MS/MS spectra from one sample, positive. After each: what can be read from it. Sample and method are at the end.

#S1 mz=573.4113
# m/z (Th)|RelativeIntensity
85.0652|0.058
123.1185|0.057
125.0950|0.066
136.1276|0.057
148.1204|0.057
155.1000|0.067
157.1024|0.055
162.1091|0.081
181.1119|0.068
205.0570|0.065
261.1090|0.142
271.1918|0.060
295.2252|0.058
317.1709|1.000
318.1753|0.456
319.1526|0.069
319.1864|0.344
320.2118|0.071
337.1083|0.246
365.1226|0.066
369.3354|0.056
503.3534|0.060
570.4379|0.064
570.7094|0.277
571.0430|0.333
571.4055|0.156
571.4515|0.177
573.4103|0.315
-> Best ion formula, uncertain: C33H58NaO6+. A better scan would help confirm this. Retention 10.2 min.

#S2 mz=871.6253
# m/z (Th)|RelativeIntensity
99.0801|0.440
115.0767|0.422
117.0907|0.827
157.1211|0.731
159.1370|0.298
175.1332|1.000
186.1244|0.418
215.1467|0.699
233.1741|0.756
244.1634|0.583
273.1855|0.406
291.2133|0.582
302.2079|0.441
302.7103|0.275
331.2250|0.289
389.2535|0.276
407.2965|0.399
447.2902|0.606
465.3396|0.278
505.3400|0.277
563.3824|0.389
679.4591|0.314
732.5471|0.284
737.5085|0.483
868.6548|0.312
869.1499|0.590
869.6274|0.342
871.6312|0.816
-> Low-mass fragments fit 117.0907 C6H13O2+. Retention 10.4 min.

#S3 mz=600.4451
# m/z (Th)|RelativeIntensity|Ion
109.1007|0.054|C8H13+
119.0855|0.054|C9H11+
133.1041|0.053|
139.1132|0.059|
149.1334|0.084|
151.0735|0.074|
161.0671|0.059|
179.0678|0.071|
189.0555|0.182|
197.0832|0.129|C13H11NO+•
203.1095|0.058|
207.0639|0.392|C11H11O4+
217.1513|0.051|
225.0740|1.000|C11H13O5+
225.1199|0.064|
226.0778|0.160|
227.0837|0.069|
236.1413|0.086|
264.1257|0.075|
285.1814|0.048|
317.1699|0.455|
318.1828|0.055|C22H24NO+
408.3780|0.061|
428.2718|0.049|
488.3041|0.051|
490.3230|0.090|
491.3165|0.055|
597.4684|0.094|
-> Likely formula C33H58O8 ([M+NH4]+, ion C33H62NO8+). A better scan would help confirm this. Retention 10.2 min.

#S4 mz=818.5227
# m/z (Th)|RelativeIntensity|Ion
115.0752|0.030|
117.0927|0.069|
175.1350|0.036|
233.1740|0.043|C12H25O4+
309.0167|0.037|
337.0166|0.064|C14H9O10+
353.0104|0.061|
355.0273|1.000|C14H11O11+
356.0331|0.155|
357.0361|0.036|
373.0414|0.089|
411.0902|0.286|C18H19O11+
412.0856|0.041|C17H18NO11+
429.1002|0.052|C18H21O12+
430.1020|0.037|
467.1552|0.079|
485.1646|0.059|
505.3360|0.051|C26H49O9+
523.2554|0.036|
533.4260|0.032|
541.2277|0.097|
597.2968|0.036|
598.2844|0.033|
-> Best ion formula, uncertain: C42H76NO14+. Another ion of the same compound would help confirm this. Retention 10.1 min.

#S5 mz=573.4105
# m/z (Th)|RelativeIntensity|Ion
95.0850|0.039|
105.0690|0.041|C8H9+
116.0625|0.041|
133.0967|0.046|
151.1118|0.038|
162.1338|0.059|
235.0694|0.039|
247.1680|0.039|
259.0554|0.047|
261.1050|0.087|
261.1825|0.040|
291.1915|0.043|C16H28NaO3+
311.2915|0.063|
315.1539|0.049|
317.1706|1.000|C17H26NaO4+
318.1717|0.218|
319.1995|0.066|
337.1064|0.149|
365.1362|0.057|
503.3333|0.041|C28H48NaO6+
503.3763|0.067|
553.4579|0.043|
570.0399|0.050|
570.7169|0.107|
571.3950|0.206|
571.4526|0.107|
571.7231|0.052|
573.4181|0.251|
-> Best ion formula, uncertain: C33H58NaO6+. Retention 10.2 min.

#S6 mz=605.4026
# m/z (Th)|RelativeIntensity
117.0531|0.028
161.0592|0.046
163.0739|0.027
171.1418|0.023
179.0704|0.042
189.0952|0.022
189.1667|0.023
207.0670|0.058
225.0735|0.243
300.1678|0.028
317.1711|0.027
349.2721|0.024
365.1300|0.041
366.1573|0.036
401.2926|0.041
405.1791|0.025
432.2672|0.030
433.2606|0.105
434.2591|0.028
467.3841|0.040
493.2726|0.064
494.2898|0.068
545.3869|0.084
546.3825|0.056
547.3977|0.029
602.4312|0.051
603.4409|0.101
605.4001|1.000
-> Best ion formula, uncertain: C33H58NaO8+. A better scan would help confirm this. Retention 10.2 min.

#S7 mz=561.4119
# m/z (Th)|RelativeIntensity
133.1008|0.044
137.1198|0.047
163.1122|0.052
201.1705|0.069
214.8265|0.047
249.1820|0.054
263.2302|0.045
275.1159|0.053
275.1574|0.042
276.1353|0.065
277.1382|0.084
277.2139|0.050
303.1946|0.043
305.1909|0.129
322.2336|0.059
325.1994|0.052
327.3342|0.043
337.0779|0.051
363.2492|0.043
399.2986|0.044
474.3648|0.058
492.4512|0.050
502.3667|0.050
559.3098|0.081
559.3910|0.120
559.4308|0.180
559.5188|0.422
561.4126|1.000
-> Best ion formula, uncertain: C34H57O6+. A better scan would help confirm this. Retention 10.6 min.

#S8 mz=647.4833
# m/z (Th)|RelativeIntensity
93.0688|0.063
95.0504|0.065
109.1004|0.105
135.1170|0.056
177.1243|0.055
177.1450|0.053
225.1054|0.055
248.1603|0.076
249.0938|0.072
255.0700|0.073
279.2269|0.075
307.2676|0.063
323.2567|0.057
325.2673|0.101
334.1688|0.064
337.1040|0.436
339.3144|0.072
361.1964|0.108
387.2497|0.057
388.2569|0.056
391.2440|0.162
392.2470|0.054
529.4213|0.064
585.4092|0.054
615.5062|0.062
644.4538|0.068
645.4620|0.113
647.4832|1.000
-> Low-mass fragments fit 135.1170 C10H15+, 109.1004 C8H13+, 93.0688 C7H9+. Retention 10.5 min.

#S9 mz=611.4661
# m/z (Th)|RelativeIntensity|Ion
81.0701|0.057|C6H9+
82.0761|0.054|
95.0876|0.053|
99.0414|0.058|
119.0857|0.050|C9H11+
149.1328|0.055|C11H17+
171.1380|0.059|C10H19O2+
175.1514|0.103|
183.1180|0.065|
191.1025|0.060|
202.1694|0.096|
229.1090|0.060|
247.2024|0.079|
265.2491|0.066|
267.1499|0.061|
267.2068|0.051|
285.2249|0.063|
327.1916|0.062|
327.2640|0.056|
337.1022|0.055|
398.2896|0.079|
405.3596|0.176|
423.3597|1.000|C30H47O+
424.3617|0.482|
425.3091|0.055|
425.3710|0.132|
608.4515|0.060|
609.4435|0.062|
-> Best ion formula, uncertain: C39H63O5+. A better scan would help confirm this. Retention 10.2 min.

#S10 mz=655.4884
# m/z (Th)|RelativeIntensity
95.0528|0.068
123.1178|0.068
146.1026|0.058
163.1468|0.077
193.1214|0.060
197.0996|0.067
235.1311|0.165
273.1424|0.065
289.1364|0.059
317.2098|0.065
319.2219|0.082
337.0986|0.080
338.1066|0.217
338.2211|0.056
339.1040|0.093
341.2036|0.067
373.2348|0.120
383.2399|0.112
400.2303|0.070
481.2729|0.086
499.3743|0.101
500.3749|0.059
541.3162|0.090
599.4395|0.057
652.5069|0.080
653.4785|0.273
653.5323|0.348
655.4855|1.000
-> Best ion formula, uncertain: C39H68NaO6+. The call may need more than this one scan. Retention 10.5 min.

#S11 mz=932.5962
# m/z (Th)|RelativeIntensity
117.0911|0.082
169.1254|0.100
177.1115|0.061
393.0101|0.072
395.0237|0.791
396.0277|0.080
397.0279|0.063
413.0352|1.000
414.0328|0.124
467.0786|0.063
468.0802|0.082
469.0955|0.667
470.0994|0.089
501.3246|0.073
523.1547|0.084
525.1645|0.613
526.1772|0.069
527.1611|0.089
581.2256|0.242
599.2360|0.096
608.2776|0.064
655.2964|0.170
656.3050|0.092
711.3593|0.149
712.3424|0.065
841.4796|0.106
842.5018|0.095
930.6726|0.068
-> Low-mass fragments fit 117.0911 C6H13O2+. Retention 10.6 min.

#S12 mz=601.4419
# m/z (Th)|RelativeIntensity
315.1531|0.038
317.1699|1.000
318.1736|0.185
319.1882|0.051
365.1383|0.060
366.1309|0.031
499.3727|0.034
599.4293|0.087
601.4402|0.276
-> Best ion formula, uncertain: C37H61O6+. A better scan would help confirm this. Much of the strong signal is not assigned to this ion. Retention 10.7 min.

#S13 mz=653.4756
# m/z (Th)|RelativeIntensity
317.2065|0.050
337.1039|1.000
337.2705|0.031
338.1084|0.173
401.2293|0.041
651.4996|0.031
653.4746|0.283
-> Best ion formula, uncertain: C39H66NaO6+. Retention 10.6 min.

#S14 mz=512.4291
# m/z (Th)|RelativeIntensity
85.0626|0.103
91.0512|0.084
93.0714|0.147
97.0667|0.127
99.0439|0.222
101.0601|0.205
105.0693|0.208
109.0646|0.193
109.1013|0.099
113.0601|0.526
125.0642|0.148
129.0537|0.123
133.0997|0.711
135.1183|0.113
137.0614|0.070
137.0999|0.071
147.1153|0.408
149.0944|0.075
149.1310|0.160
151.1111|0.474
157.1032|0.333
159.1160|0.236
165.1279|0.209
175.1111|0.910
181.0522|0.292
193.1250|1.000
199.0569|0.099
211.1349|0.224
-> Best ion formula, uncertain: C30H58NO5+. A better scan would help confirm this. Retention 10.3 min.

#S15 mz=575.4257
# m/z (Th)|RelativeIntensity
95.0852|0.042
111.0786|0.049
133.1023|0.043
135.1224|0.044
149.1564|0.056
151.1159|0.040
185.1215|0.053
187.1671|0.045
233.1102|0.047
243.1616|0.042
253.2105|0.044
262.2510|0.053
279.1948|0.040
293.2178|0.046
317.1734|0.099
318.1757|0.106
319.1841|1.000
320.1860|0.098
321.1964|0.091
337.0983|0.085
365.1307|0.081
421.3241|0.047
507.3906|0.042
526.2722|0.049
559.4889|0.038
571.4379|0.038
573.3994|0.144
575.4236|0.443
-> Best ion formula, uncertain: C35H59O6+. A better scan would help confirm this. Much of the strong signal is not assigned to this ion. Retention 10.3 min.

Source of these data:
Sample origin: Homo sapiens
Instrument: maXis
Study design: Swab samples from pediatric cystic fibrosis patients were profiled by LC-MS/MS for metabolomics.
Method: maXis LC-MS/MS
Clinical group: pediatric cystic fibrosis
Title: Pediatric CF samples
